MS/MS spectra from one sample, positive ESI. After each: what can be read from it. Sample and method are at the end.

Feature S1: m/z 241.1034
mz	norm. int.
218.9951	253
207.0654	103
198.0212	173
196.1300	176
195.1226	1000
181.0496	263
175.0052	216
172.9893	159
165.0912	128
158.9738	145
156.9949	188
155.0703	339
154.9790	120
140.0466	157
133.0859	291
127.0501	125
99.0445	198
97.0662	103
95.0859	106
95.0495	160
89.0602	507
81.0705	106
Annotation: Small ions: 99.0445 C5H7O2+, 95.0859 C7H11+, 89.0602 C4H9O2+, 81.0705 C6H9+. Commonly read as 89.0602 (polyethylene glycol unit), though other structures fit. No formula scored well. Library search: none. RT = 0.6 min

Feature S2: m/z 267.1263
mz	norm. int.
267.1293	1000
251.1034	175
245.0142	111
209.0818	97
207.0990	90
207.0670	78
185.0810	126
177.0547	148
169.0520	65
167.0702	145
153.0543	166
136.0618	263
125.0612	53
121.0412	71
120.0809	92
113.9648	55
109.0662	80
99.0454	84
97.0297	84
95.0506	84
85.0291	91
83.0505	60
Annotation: Small ions: 120.0809 C8H10N+. Commonly read as 120.0809 (phenylalanine immonium), though other structures fit. No formula scored well. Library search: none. RT = 0.6 min

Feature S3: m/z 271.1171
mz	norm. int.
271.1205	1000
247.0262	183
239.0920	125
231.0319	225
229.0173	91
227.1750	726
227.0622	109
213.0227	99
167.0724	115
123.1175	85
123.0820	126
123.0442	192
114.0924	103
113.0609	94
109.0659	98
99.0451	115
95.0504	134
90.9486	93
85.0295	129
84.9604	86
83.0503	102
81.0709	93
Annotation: Mass differences fit CH4O to 239.0920. Small ions: 123.1175 C9H15+, 123.0442 C7H7O2+. No formula scored well. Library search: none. RT = 0.7 min

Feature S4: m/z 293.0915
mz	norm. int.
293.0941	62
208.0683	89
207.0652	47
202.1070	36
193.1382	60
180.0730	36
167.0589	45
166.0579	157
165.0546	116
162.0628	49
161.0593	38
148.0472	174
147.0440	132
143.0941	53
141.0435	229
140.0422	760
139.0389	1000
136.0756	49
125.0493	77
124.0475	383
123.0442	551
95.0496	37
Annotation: Small ions: 139.0389 C7H7O3+, 123.0442 C7H7O2+. No formula scored well. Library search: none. RT = 1.8 min

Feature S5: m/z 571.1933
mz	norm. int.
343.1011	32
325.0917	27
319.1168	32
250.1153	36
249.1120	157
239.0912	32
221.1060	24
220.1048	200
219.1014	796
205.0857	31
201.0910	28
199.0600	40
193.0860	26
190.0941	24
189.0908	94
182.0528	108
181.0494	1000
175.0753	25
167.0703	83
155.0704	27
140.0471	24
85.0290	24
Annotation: No formula scored well. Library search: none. RT = 2.3 min

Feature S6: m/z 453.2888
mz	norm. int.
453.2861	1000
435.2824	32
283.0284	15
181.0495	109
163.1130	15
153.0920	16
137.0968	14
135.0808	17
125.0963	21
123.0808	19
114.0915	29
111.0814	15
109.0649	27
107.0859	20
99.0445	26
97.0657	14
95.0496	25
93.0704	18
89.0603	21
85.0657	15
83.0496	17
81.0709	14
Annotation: Small ions: 137.0968 C9H13O+, 114.0915 C6H12NO+, 109.0649 C7H9O+, 107.0859 C8H11+, 99.0445 C5H7O2+, 95.0496 C6H7O+, 93.0704 C7H9+, 89.0603 C4H9O2+, 83.0496 C5H7O+. Commonly read as 89.0603 (polyethylene glycol unit), though other structures fit. No formula scored well. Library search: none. RT = 2.9 min

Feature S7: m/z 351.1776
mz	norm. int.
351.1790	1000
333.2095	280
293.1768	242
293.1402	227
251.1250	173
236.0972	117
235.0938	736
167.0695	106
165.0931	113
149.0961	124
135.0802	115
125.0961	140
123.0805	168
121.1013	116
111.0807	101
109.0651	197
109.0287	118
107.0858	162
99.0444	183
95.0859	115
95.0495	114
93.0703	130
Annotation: Best ion formula, uncertain: C17H28NaO6+. This ion alone may not settle the call. RT = 3.0 min.
Peak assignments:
  93.0703: C7H9+
  95.0495: C6H7O+
  95.0859: C7H11+
  99.0444: C5H7O2+
  107.0858: C8H11+
  109.0287: C6H5O2+
  109.0651: C7H9O+
  111.0807: C7H11O+
  167.0695: C9H11O3+
  235.0938: C11H16NaO4+
  251.1250: C12H20NaO4+
  351.1790: precursor

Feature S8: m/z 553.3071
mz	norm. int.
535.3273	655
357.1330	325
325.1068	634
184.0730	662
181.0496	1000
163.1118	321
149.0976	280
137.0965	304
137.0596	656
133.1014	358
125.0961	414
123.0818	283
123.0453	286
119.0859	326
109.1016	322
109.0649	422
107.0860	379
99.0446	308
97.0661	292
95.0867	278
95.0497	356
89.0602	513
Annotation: Small ions: 163.1118 C11H15O+, 137.0965 C9H13O+, 119.0859 C9H11+, 109.1016 C8H13+, 109.0649 C7H9O+, 107.0860 C8H11+, 99.0446 C5H7O2+, 95.0497 C6H7O+, 89.0602 C4H9O2+. Commonly read as 89.0602 (polyethylene glycol unit), though other structures fit. No formula scored well. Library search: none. RT = 3.2 min

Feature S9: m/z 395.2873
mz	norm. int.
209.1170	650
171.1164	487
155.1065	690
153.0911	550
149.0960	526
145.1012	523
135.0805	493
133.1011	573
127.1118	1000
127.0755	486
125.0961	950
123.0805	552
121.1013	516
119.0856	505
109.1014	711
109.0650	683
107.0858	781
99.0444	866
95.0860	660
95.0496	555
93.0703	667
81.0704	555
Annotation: Small ions: 171.1164 C13H15+, 145.1012 C11H13+, 127.1118 C8H15O+, 127.0755 C7H11O2+, 119.0856 C9H11+, 109.1014 C8H13+, 109.0650 C7H9O+, 107.0858 C8H11+, 99.0444 C5H7O2+, 95.0860 C7H11+, 95.0496 C6H7O+, 93.0703 C7H9+, 81.0704 C6H9+. No formula scored well. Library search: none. RT = 3.7 min

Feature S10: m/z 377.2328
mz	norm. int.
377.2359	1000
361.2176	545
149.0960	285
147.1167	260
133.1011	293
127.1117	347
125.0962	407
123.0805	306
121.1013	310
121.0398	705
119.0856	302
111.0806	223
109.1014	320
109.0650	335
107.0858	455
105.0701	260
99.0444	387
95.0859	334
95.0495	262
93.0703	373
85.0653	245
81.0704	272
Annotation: Small ions: 147.1167 C11H15+, 127.1117 C8H15O+, 119.0856 C9H11+, 111.0806 C7H11O+, 109.1014 C8H13+, 109.0650 C7H9O+, 107.0858 C8H11+, 105.0701 C8H9+, 99.0444 C5H7O2+, 95.0859 C7H11+, 95.0495 C6H7O+, 93.0703 C7H9+, 85.0653 C5H9O+, 81.0704 C6H9+. No formula scored well. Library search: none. RT = 4.1 min

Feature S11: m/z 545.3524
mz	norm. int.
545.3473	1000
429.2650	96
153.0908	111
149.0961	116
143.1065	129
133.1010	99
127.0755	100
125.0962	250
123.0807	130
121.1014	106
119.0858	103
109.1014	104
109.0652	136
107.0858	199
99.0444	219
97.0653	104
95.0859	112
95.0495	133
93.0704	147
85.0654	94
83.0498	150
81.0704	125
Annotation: Small ions: 127.0755 C7H11O2+, 119.0858 C9H11+, 109.1014 C8H13+, 109.0652 C7H9O+, 107.0858 C8H11+, 99.0444 C5H7O2+, 97.0653 C6H9O+, 95.0859 C7H11+, 95.0495 C6H7O+, 93.0704 C7H9+, 85.0654 C5H9O+, 83.0498 C5H7O+, 81.0704 C6H9+. Formula candidates: C25H53O12+ (96% of fragment height). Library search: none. RT = 4.2 min

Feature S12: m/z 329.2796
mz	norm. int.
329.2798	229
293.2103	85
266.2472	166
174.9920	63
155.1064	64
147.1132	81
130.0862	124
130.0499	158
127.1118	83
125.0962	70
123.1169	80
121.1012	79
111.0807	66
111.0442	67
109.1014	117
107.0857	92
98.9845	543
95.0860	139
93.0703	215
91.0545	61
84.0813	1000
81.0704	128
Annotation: Tentatively Lys-C12:0, CCCCCCCCCCCC(=O)NC(CCCCN)C(=O)O or a related isomer (C18H36N2O3, [M+H]+). Class: Carboxylic acids and derivatives. RT = 4.6 min.
Peak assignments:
  81.0704: C6H9+
  84.0813: C5H10N+
  91.0545: C7H7+
  93.0703: C7H9+
  95.0860: C7H11+
  107.0857: C8H11+
  109.1014: C8H13+
  111.0442: C6H7O2+
  111.0807: C7H11O+
  123.1169: C9H15+
  127.1118: C8H15O+
  130.0499: C5H8NO3+
  130.0862: C6H12NO2+
  147.1132: C6H15N2O2+
  155.1064: C9H15O2+
  266.2472: C17H32NO+ (loss of CH5NO2)
  329.2798: precursor
Ranked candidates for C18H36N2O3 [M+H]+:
  Lauroyl Lysine, CCCCCCCCCCCC(=O)NCCCCC(N)C(=O)O 18%
  Lys-C12:0, CCCCCCCCCCCC(=O)NC(CCCCN)C(=O)O 13%
  something else 69%

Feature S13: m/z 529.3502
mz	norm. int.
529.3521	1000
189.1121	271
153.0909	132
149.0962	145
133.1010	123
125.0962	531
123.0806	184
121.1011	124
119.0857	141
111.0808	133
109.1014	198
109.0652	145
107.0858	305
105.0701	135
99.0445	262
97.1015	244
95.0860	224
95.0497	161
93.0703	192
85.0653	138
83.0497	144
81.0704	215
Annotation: Small ions: 119.0857 C9H11+, 111.0808 C7H11O+, 109.1014 C8H13+, 109.0652 C7H9O+, 107.0858 C8H11+, 105.0701 C8H9+, 99.0445 C5H7O2+, 97.1015 C7H13+, 95.0860 C7H11+, 95.0497 C6H7O+, 93.0703 C7H9+, 85.0653 C5H9O+, 83.0497 C5H7O+, 81.0704 C6H9+. Formula candidates: C32H49O6+ (100% of fragment height). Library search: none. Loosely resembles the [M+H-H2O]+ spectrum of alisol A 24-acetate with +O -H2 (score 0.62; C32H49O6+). RT = 4.7 min

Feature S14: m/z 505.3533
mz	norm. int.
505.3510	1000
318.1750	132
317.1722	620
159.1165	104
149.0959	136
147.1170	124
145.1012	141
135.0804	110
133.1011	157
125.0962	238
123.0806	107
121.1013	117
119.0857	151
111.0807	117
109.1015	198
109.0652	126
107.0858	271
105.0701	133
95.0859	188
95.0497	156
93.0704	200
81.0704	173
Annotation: Small ions: 159.1165 C12H15+, 147.1170 C11H15+, 145.1012 C11H13+, 119.0857 C9H11+, 111.0807 C7H11O+, 109.1015 C8H13+, 109.0652 C7H9O+, 107.0858 C8H11+, 105.0701 C8H9+, 95.0859 C7H11+, 95.0497 C6H7O+, 93.0704 C7H9+, 81.0704 C6H9+. No formula scored well. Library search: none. RT = 4.9 min

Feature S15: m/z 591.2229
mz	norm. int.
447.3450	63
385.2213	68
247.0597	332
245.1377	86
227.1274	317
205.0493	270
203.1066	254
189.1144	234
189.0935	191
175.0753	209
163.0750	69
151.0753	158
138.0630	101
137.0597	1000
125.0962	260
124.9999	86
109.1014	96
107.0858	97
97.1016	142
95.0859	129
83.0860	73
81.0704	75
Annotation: Small ions: 109.1014 C8H13+, 107.0858 C8H11+, 97.1016 C7H13+, 95.0859 C7H11+, 83.0860 C6H11+, 81.0704 C6H9+. No formula scored well. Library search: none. RT = 4.9 min

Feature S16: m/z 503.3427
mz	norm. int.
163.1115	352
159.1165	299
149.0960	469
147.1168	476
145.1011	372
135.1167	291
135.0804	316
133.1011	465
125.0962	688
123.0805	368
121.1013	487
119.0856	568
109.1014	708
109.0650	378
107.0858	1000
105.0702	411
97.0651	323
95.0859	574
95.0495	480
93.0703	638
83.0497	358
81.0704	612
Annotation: Small ions: 159.1165 C12H15+, 147.1168 C11H15+, 145.1011 C11H13+, 135.1167 C10H15+, 119.0856 C9H11+, 109.1014 C8H13+, 109.0650 C7H9O+, 107.0858 C8H11+, 105.0702 C8H9+, 97.0651 C6H9O+, 95.0859 C7H11+, 95.0495 C6H7O+, 93.0703 C7H9+, 83.0497 C5H7O+, 81.0704 C6H9+. No formula scored well. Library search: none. RT = 5.0 min

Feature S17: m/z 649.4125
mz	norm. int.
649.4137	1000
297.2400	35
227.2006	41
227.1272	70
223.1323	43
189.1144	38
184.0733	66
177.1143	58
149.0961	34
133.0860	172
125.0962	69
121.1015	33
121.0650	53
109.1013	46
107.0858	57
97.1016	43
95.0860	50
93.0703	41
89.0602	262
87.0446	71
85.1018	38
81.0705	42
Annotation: Small ions: 121.0650 C8H9O+, 109.1013 C8H13+, 107.0858 C8H11+, 97.1016 C7H13+, 95.0860 C7H11+, 93.0703 C7H9+, 89.0602 C4H9O2+, 87.0446 C4H7O2+, 85.1018 C6H13+, 81.0705 C6H9+. Commonly read as 89.0602 (polyethylene glycol unit), though other structures fit. No formula scored well. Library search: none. RT = 5.3 min

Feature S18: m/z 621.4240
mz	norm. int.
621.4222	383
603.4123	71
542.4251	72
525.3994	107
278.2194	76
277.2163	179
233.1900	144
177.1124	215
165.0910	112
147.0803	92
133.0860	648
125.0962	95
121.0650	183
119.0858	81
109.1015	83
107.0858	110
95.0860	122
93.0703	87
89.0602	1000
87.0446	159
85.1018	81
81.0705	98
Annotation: Small ions: 121.0650 C8H9O+, 119.0858 C9H11+, 109.1015 C8H13+, 107.0858 C8H11+, 95.0860 C7H11+, 93.0703 C7H9+, 89.0602 C4H9O2+, 87.0446 C4H7O2+, 85.1018 C6H13+, 81.0705 C6H9+. Commonly read as 89.0602 (polyethylene glycol unit), though other structures fit. No formula scored well. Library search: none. RT = 5.3 min

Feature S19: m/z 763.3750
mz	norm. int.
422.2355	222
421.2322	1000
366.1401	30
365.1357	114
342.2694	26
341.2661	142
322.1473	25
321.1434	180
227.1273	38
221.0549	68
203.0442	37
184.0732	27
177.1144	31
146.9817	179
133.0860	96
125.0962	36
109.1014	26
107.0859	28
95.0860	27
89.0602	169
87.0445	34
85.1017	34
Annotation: Small ions: 89.0602 C4H9O2+. Commonly read as 89.0602 (polyethylene glycol unit), though other structures fit. No formula scored well. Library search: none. RT = 5.4 min

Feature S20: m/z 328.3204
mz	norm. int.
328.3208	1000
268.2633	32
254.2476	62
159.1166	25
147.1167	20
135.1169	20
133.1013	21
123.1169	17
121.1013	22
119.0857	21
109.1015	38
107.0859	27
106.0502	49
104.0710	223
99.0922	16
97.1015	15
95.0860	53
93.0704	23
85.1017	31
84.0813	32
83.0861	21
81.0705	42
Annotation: C20H42NO2+; most likely C20H41NO2 as [M+H]+. No structure assigned. RT = 5.4 min.
Peak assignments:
  81.0705: C6H9+
  83.0861: C6H11+
  84.0813: C5H10N+
  85.1017: C6H13+
  93.0704: C7H9+
  95.0860: C7H11+
  97.1015: C7H13+
  104.0710: C4H10NO2+
  107.0859: C8H11+
  109.1015: C8H13+
  119.0857: C9H11+
  123.1169: C9H15+
  135.1169: C10H15+
  147.1167: C11H15+
  254.2476: C16H32NO+ (loss of C4H10O)
  268.2633: C17H34NO+ (loss of C3H8O)
  328.3208: precursor

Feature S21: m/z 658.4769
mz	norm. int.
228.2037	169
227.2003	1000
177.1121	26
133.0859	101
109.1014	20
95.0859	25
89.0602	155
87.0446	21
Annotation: Tentatively CCCCCCCCCCCC(=O)OCCOCCOCCOCCOCCOCCOCCOCCOCCOCCO or a related isomer (C32H64O12, [M+NH4]+). Class: Fatty Acyls. RT = 5.4 min.
Peak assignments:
  89.0602: C4H9O2+
  227.2003: C14H27O2+
Ranked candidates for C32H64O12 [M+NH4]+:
  CCCCCCCCCCCC(=O)OCCOCCOCCOCCOCCOCCOCCOCCOCCOCCO 69%
  something else 31%

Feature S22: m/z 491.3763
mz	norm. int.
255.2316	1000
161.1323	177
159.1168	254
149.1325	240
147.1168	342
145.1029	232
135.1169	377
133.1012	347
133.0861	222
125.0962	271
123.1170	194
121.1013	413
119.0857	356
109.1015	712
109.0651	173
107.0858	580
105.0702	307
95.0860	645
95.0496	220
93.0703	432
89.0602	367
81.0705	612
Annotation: Small ions: 161.1323 C12H17+, 159.1168 C12H15+, 149.1325 C11H17+, 147.1168 C11H15+, 135.1169 C10H15+, 123.1170 C9H15+, 119.0857 C9H11+, 109.1015 C8H13+, 109.0651 C7H9O+, 107.0858 C8H11+, 105.0702 C8H9+, 95.0860 C7H11+, 95.0496 C6H7O+, 93.0703 C7H9+, 89.0602 C4H9O2+, 81.0705 C6H9+. Commonly read as 89.0602 (polyethylene glycol unit), though other structures fit. No formula scored well. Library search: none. RT = 5.6 min

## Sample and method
Source given for the study: environmental samples
Instrument: Q-Exactive
Preparation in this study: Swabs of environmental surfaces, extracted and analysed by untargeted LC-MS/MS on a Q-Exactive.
Setting: human habitat
Material: environmental swab
Project: MS Human Habitat Group 2
Tags: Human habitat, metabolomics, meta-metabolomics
